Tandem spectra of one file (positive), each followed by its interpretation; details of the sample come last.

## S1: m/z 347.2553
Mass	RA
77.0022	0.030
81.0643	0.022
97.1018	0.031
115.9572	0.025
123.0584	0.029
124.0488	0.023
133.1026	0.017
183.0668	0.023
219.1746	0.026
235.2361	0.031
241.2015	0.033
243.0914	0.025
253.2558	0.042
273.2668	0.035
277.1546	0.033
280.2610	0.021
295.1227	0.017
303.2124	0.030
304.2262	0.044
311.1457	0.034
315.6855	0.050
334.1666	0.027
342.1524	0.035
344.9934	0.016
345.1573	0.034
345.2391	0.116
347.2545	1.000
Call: Tentative composition C20H36NaO3+. Another ion of the same compound would help confirm this. tR 9.8 min.

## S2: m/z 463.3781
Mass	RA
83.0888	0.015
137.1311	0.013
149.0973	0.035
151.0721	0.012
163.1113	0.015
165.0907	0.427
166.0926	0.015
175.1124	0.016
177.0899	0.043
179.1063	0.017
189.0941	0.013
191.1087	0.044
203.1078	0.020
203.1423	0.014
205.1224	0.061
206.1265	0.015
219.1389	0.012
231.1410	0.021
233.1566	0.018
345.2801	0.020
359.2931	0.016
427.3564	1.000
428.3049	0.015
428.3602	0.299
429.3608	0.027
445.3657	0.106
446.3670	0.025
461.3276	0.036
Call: [M+H]+ of C29H50O4; a weak lead is Cc1c(C)c2c(c(C)c1O)CCC(C)(CCCC(C)CCCC(C)(O)CCCC(C)(C)O)O2 or something close to it. tR 9.8 min.
Assigned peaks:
165.0907 C10H13O2+
177.0899 C11H13O2+
205.1224 C13H17O2+
427.3564 C29H47O2+ (2 H2O lost)
445.3657 C29H49O3+ (H2O lost)
Ranked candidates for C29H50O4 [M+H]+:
Cc1c(C)c2c(c(C)c1O)CCC(C)(CCCC(C)CCCC(C)(O)CCCC(C)(C)O)O2: 0.37
CC1=C(C)C(=O)C(CCC(C)(O)CCCC(C)CCCC(C)CCCC(C)(C)O)=C(C)C1=O: 0.10
Cc1c(C)c2c(c(C)c1O)CCC(C)(CCCC(C)CC(O)CC(C)CCCC(C)(C)O)O2: 0.09
Cc1c(C)c2c(c(C)c1O)CC(O)C(C)(CCCC(C)CCCC(C)CCCC(C)CO)O2 (in silico): 0.04
something else: 0.40

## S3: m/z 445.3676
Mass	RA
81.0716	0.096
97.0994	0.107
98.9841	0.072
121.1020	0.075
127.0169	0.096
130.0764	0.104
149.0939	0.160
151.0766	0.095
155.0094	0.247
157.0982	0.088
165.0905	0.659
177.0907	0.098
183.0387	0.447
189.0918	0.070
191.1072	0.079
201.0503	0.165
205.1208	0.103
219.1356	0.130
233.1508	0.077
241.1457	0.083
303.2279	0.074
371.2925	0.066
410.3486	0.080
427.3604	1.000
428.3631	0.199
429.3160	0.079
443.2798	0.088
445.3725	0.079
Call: The ion is C29H49O3+. This scan alone may not settle the call. tR 9.8 min.

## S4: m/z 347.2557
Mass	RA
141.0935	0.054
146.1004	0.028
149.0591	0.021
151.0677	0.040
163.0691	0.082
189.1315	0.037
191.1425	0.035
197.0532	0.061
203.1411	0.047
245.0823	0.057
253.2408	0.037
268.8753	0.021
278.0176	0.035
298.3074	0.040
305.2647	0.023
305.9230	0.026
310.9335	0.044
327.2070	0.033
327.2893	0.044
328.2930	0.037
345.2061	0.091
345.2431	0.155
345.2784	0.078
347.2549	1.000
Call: Tentative composition C20H36NaO3+. Another ion of the same compound would help confirm this. tR 9.8 min.

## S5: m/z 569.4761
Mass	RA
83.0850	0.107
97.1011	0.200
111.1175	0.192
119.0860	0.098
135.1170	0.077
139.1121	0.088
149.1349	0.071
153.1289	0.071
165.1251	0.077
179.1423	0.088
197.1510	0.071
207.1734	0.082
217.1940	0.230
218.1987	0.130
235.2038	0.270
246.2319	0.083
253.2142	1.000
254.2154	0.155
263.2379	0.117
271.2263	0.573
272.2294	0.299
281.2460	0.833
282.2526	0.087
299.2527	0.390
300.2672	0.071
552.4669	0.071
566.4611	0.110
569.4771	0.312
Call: Tentative composition C34H65O6+. tR 9.8 min.
Assigned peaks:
83.0850 C6H11+
97.1011 C7H13+
119.0860 C9H11+
135.1170 C10H15+
139.1121 C9H15O+
179.1423 C12H19O+
207.1734 C14H23O+
217.1940 C16H25+
235.2038 C16H27O+
253.2142 C16H29O2+
271.2263 C16H31O3+
281.2460 C18H33O2+
569.4771 C34H65O6+ (precursor)

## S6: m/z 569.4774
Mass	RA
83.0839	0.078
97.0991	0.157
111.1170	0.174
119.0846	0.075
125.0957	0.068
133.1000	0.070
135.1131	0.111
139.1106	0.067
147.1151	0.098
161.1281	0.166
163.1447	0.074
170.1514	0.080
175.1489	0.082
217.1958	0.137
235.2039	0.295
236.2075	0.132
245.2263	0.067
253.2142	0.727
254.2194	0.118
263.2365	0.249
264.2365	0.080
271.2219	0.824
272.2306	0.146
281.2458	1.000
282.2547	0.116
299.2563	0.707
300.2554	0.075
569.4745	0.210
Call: Low-mass fragments fit 161.1281 C7H17N2O2+, 133.1000 C10H13+, 125.0957 C8H13O+, 119.0846 C9H11+, 111.1170 C8H15+. tR 9.8 min.

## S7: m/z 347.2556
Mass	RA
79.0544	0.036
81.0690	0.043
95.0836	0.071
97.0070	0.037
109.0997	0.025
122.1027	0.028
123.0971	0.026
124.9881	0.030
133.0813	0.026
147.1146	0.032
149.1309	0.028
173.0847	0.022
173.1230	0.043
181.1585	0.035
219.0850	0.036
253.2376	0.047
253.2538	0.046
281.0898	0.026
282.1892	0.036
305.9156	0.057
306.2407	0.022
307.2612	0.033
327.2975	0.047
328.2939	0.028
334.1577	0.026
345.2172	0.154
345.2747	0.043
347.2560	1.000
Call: The ion is C20H36NaO3+. Another ion of the same compound would help confirm this. tR 9.8 min.

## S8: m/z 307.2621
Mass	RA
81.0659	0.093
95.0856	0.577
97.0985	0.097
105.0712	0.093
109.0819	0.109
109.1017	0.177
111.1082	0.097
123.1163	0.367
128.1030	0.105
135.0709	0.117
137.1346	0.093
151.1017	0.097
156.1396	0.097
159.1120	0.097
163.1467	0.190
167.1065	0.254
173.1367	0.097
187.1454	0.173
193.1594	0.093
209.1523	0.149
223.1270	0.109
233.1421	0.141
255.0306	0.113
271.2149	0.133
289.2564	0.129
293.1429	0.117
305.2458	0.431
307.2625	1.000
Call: The ion is C20H35O2+. tR 9.8 min.

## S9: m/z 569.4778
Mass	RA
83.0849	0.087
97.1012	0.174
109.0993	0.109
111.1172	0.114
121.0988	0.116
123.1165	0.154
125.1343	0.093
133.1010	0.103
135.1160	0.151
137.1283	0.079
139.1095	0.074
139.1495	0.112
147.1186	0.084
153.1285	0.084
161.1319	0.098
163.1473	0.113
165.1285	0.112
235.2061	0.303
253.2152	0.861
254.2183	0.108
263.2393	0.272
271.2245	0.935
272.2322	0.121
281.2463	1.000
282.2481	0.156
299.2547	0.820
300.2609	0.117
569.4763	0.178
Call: Tentative composition C34H65O6+. tR 9.9 min.
Assigned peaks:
83.0849 C6H11+
97.1012 C7H13+
111.1172 C8H15+
123.1165 C9H15+
133.1010 C10H13+
135.1160 C10H15+
161.1319 C12H17+
163.1473 C12H19+
253.2152 C16H29O2+
271.2245 C16H31O3+
281.2463 C18H33O2+
569.4763 C34H65O6+ (precursor)

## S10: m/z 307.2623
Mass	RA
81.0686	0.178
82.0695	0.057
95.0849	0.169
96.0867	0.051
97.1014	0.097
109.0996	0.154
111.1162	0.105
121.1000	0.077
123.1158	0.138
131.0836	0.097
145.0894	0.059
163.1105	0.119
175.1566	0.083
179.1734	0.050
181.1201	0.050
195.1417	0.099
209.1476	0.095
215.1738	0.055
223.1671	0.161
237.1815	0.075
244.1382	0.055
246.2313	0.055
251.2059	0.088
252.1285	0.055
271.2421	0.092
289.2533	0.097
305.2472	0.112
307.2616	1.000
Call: The ion is C20H35O2+. tR 9.9 min.

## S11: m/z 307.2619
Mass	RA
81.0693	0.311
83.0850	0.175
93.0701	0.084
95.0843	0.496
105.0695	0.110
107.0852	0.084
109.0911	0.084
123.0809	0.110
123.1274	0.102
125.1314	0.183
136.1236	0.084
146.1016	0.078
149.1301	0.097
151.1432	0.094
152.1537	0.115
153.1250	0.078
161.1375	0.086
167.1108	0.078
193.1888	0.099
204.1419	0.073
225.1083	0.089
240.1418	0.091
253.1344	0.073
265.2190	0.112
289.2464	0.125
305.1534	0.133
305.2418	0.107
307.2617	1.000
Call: The ion is C20H35O2+. tR 9.9 min.

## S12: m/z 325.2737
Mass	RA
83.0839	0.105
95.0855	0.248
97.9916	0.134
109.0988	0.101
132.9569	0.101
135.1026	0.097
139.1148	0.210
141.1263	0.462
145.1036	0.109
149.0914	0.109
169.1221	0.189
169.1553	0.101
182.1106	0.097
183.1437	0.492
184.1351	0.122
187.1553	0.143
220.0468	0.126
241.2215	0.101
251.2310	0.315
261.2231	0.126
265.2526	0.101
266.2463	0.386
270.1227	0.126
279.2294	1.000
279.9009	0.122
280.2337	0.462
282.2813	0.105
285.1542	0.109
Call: Precursor loses C2H4O2 to 265.2526. Low-mass fragments fit 169.1221 C10H17O2+, 95.0855 C7H11+. tR 9.9 min.

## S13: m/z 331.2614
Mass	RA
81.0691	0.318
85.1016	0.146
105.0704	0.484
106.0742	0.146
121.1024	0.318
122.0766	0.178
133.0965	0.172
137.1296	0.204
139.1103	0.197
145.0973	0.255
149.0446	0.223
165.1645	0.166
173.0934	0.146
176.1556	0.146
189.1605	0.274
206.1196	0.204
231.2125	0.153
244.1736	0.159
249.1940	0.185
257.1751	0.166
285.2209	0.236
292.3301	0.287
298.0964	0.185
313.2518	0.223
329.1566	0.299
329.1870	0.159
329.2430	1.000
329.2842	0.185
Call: Low-mass fragments fit 85.1016 C6H13+, 81.0691 C6H9+. tR 9.9 min.

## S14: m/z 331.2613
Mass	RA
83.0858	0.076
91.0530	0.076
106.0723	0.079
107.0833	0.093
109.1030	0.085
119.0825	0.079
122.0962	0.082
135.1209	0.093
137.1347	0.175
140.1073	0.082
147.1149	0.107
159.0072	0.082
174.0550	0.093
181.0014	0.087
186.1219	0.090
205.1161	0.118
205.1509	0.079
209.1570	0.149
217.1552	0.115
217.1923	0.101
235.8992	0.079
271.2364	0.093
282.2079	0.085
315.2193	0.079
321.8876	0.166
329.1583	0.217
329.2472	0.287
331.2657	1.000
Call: Low-mass fragments fit 122.0962 C8H12N+, 83.0858 C6H11+. tR 9.9 min.

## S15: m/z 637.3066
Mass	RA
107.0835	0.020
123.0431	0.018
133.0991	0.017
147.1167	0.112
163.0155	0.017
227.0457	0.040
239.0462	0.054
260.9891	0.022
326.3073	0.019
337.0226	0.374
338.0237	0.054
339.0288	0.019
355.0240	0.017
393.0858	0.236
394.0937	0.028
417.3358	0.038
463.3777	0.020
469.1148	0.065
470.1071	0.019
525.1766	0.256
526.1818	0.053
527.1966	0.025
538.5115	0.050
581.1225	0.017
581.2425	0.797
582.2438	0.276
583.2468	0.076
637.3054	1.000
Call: Tentative composition C33H51O8P2+. tR 9.9 min.
Assigned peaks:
147.1167 C11H15+
227.0457 C10H12O4P+
239.0462 C11H12O4P+
337.0226 C11H15O8P2+
393.0858 C15H23O8P2+
417.3358 C27H45O3+
469.1148 C21H27O8P2+
525.1766 C25H35O8P2+
581.2425 C29H43O8P2+ (C4H8 lost)
637.3054 C33H51O8P2+ (precursor)
Ranked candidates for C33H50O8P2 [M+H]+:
CC(C)(C)c1ccc(OP2(=O)OCC3(CO2)COP(=O)(Oc2ccc(C(C)(C)C)cc2C(C)(C)C)OC3)c(C(C)(C)C)c1: 0.28
something else: 0.72

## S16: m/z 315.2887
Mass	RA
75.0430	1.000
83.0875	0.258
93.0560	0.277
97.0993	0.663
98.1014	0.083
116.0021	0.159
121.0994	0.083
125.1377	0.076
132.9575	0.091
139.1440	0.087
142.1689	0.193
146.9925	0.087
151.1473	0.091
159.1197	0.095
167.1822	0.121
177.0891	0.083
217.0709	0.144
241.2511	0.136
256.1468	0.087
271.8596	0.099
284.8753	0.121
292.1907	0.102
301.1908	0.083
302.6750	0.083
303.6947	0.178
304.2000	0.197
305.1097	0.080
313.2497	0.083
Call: C19H39O3+; most likely C19H38O3 as [M+H]+. No structure assigned. Much of the strong signal is not assigned to this ion. tR 9.9 min.

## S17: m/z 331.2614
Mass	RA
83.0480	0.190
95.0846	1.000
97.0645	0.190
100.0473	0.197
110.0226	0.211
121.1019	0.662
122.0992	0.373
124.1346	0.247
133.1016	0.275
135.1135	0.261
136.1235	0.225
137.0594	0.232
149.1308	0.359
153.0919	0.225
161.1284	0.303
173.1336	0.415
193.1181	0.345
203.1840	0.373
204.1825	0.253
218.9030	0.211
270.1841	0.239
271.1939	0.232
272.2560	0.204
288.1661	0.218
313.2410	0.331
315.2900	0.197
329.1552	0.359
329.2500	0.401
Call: Low-mass fragments fit 110.0226 C5H4NO2+, 97.0645 C6H9O+, 95.0846 C7H11+. tR 9.9 min.

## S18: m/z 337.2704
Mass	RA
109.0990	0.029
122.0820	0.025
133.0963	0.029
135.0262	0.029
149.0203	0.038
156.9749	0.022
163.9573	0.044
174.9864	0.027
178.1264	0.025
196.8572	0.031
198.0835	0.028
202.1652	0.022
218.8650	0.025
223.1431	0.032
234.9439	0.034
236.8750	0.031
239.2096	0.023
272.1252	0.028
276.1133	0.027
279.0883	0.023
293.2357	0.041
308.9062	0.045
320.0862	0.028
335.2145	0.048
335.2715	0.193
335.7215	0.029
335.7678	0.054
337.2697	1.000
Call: Tentative composition C19H38NaO3+. Another ion of the same compound would help confirm this. tR 9.9 min.

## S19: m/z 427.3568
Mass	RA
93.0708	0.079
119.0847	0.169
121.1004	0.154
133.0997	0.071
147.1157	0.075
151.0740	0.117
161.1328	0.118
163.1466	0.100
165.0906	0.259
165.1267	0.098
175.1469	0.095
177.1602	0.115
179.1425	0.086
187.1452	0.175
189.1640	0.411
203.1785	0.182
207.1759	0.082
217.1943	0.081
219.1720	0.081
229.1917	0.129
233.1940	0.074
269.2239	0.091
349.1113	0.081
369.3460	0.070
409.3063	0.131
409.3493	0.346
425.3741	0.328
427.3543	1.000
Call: The ion is C29H47O2+. tR 9.9 min.

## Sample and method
Species: Mus musculus
Mass spectrometer: Bruker impact HD (Q-TOF)
Preparation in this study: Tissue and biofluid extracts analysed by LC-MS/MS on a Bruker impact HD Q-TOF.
Time: embryonic day 17.5
Treatment: saline (vehicle control)
Material: feces
Dataset: Maternal and fetal metabolites during MIA (mouse) E17.5
Tags: Microbiome, pregnancy, fetomaternal
